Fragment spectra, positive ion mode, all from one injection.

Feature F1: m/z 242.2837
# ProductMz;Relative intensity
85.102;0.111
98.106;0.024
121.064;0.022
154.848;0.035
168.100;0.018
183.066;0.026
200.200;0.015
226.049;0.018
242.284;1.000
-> Composition C16H36N+; not identified further. It comes off at 8.7 min.

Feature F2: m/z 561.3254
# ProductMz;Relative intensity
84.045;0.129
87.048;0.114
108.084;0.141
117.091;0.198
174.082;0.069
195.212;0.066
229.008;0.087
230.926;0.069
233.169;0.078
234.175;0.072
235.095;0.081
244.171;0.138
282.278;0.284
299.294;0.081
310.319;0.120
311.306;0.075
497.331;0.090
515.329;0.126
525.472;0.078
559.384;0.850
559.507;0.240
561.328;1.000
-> By mass alone: 117.091 C6H13O2+, 84.045 C4H6NO+. Formula: undetermined. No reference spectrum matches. It comes off at 8.7 min.

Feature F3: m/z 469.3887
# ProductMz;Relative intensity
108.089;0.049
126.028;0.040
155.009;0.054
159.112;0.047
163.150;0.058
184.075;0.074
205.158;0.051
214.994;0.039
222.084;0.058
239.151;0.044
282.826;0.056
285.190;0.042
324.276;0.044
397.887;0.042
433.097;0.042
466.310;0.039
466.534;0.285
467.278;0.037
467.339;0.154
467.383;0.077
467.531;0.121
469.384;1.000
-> Ion formula probably C26H54NaO5+. Another ion of the same compound would help confirm this. It comes off at 8.5 min.

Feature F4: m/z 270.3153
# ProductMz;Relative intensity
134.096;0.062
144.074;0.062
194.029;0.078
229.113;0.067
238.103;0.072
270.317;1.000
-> Composition C18H40N+; not identified further. It comes off at 8.6 min.

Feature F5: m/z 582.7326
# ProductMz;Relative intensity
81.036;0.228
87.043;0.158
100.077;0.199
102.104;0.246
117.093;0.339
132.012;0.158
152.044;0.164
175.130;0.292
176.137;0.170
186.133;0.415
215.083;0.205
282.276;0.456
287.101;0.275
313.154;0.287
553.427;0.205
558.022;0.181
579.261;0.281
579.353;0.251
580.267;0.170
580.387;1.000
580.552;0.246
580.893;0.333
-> By mass alone: 87.043 C4H7O2+. Formula: undetermined. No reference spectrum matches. It comes off at 9.1 min.

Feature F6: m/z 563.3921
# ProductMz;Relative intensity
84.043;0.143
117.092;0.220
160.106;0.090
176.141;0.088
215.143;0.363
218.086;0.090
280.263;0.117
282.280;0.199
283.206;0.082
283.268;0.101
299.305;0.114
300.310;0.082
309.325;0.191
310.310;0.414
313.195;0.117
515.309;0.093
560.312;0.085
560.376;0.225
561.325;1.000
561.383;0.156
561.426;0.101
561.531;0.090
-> Ion formula probably C33H55O7+. A better scan would help confirm this. It comes off at 8.8 min.

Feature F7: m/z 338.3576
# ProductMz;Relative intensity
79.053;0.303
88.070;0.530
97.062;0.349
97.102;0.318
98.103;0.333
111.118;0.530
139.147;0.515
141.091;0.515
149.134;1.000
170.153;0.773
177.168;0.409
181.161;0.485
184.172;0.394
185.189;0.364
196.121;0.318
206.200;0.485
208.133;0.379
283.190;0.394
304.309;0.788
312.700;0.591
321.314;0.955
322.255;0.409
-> By mass alone: 97.102 C7H13+. Formula: undetermined. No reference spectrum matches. It comes off at 8.6 min.

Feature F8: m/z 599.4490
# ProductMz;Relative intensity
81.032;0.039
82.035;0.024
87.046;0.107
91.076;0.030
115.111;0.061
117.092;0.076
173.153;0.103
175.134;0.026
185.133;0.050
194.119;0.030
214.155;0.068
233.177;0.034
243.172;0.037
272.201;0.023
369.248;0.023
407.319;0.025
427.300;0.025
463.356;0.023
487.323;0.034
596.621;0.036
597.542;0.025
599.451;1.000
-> Ion formula probably C32H64NaO8+. A better scan would help confirm this. It comes off at 8.6 min.

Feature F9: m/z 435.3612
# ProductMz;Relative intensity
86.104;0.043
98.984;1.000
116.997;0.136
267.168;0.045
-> Tentatively Tris(2-ethylhexyl)phosphate, CCCCC(CC)COP(=O)(OCC(CC)CCCC)OCC(CC)CCCC (C24H51O4P, [M+H]+). Estimated probability 0.66. It comes off at 8.5 min.
Peaks:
- 98.984: H4O4P+
Structure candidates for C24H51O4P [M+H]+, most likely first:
- Tris(2-ethylhexyl)phosphate, CCCCC(CC)COP(=O)(OCC(CC)CCCC)OCC(CC)CCCC: 66%
- dodecyl dihexyl phosphate, CCCCCCCCCCCCOP(=O)(OCCCCCC)OCCCCCC: 5%
- none of these: 29%

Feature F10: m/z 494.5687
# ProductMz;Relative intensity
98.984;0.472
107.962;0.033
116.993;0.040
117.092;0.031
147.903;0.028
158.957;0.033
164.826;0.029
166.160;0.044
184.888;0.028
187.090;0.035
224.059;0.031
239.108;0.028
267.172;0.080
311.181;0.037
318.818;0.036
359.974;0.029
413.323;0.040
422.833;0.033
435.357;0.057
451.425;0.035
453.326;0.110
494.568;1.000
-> Ion formula probably C34H72N+. A better scan would help confirm this. It comes off at 9.1 min.

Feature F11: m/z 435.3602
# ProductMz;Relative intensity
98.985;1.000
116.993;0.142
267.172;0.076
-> Tentatively Tris(2-ethylhexyl)phosphate, CCCCC(CC)COP(=O)(OCC(CC)CCCC)OCC(CC)CCCC (C24H51O4P, [M+H]+). Likely class: Organic phosphoric acids and derivatives. Estimated probability 0.68. It comes off at 8.9 min.
Peaks:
- 267.172: C12H28O4P+
- 98.985: H4O4P+
Structure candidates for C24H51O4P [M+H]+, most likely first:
- Tris(2-ethylhexyl)phosphate, CCCCC(CC)COP(=O)(OCC(CC)CCCC)OCC(CC)CCCC: 68%
- dodecyl dihexyl phosphate, CCCCCCCCCCCCOP(=O)(OCCCCCC)OCCCCCC: 5%
- none of these: 27%

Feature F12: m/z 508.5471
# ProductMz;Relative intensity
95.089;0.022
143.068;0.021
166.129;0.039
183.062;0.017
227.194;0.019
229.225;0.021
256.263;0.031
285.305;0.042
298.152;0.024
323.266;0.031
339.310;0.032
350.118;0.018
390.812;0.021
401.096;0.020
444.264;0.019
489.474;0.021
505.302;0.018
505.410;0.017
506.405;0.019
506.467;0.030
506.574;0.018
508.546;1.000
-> Ion formula probably C34H70NO+. A better scan would help confirm this. It comes off at 8.6 min.

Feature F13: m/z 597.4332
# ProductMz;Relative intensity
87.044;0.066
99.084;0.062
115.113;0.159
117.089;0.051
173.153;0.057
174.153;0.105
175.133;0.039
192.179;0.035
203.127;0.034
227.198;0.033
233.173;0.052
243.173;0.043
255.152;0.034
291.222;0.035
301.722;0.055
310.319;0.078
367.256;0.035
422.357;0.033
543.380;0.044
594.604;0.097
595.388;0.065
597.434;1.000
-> Ion formula probably C32H62NaO8+. Another ion of the same compound would help confirm this. It comes off at 8.7 min.

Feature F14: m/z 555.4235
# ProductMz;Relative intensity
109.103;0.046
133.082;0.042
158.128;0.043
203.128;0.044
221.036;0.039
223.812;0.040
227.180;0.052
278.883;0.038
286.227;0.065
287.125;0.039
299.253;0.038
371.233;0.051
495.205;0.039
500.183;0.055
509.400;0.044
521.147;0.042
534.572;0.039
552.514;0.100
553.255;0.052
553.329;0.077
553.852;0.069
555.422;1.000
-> Composition C30H60NaO7+; not identified further. A better scan would help confirm this. It comes off at 8.7 min.

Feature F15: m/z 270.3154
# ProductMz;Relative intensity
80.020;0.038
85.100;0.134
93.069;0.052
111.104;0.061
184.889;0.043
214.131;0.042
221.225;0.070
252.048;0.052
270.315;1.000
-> Composition C18H40N+; not identified further. A better scan would help confirm this. It comes off at 9.1 min.

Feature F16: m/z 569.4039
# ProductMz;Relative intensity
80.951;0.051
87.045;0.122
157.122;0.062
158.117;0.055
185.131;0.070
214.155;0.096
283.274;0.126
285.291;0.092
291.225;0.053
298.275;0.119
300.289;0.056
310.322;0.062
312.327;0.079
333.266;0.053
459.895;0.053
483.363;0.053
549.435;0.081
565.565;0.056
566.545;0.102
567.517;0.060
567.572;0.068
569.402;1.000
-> Ion formula probably C30H58NaO8+. A better scan would help confirm this. It comes off at 8.5 min.

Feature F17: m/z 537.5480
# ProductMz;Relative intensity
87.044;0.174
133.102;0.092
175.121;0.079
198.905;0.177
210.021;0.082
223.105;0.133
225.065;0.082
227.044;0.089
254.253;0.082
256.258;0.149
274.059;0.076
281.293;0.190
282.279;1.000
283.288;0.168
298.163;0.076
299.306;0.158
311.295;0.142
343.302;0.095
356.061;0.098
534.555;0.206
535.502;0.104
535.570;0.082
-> By mass alone: 133.102 C10H13+, 87.044 C4H7O2+. Formula: undetermined. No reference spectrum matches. It comes off at 9.0 min.

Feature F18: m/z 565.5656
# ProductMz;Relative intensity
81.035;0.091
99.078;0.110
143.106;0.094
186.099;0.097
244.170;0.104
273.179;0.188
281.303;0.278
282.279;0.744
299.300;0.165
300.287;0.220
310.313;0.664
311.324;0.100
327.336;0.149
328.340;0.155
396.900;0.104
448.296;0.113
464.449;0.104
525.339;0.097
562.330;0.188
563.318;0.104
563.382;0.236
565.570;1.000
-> Ion formula probably C36H73N2O2+. It comes off at 8.9 min.

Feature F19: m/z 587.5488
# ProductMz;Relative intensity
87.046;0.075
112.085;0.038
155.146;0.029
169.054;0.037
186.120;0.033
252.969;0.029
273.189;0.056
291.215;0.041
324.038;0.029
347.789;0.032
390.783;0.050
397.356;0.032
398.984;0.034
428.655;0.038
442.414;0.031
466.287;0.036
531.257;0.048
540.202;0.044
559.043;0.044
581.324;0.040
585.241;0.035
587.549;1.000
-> Composition C36H72N2NaO2+; not identified further. Another ion of the same compound would help confirm this. It comes off at 9.0 min.

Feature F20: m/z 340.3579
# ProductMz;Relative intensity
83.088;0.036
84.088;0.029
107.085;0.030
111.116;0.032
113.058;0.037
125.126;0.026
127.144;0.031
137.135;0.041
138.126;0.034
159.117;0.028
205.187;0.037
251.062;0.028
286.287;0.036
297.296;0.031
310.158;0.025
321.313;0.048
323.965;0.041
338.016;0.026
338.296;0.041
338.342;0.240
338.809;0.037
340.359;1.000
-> Composition C22H46NO+; not identified further. A better scan would help confirm this. It comes off at 8.9 min.

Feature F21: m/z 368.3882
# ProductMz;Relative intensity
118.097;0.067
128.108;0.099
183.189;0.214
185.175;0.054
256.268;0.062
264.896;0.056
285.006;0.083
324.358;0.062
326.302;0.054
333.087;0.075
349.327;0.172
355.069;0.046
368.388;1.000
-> Ion formula probably C24H50NO+. A better scan would help confirm this. It comes off at 8.9 min.

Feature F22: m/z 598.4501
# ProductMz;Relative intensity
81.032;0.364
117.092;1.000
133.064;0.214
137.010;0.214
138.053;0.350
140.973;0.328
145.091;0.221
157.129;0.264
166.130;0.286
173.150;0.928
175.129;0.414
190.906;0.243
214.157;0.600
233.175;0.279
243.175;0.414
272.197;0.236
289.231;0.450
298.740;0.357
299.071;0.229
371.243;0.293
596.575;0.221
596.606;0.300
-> Ion formula probably C30H64NO10+. A better scan would help confirm this. It comes off at 8.7 min.

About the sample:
Source: Homo sapiens
MS platform: maXis
Study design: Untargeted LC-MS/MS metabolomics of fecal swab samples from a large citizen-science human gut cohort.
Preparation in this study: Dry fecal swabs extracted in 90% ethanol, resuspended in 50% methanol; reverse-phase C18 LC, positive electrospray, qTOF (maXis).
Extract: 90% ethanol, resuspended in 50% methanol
Material: feces
Clinical group: healthy
Study: AmericanGut3K dataset
Keywords: Fecal
